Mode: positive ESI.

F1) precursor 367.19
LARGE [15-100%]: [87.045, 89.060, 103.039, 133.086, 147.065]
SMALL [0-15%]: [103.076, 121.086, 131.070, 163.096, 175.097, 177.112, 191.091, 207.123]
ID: Small ions: 121.086 C5H13O3+, 103.039 C4H7O3+, 89.060 C4H9O2+, 87.045 C4H7O2+. tR 2.9 min.

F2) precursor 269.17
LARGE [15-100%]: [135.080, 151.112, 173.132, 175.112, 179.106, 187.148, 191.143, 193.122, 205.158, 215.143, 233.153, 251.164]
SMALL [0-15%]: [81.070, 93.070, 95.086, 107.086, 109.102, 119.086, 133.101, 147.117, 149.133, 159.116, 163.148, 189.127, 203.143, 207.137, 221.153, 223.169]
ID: Small ions: 149.133 C11H17+, 147.117 C11H15+, 119.086 C9H11+, 109.102 C8H13+, 107.086 C8H11+, 95.086 C7H11+, 93.070 C7H9+, 81.070 C6H9+. tR 2.9 min.

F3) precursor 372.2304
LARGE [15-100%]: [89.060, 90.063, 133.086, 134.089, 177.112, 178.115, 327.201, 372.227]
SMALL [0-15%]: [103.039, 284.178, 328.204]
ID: [M+H]+ of C16H34O9, probably Octaethylene glycol, OCCOCCOCCOCCOCCOCCOCCOCCO. Class: Organooxygen compounds. The selected precursor is its M+1 isotope peak. (p = 0.82). tR 2.9 min.

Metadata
Sample origin: Homo sapiens
Acquired on: Q Exactive
Study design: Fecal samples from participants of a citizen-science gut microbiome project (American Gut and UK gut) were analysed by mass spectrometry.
Material: feces
Method: Q Exactive
Study: AMG SeedGrant
Repository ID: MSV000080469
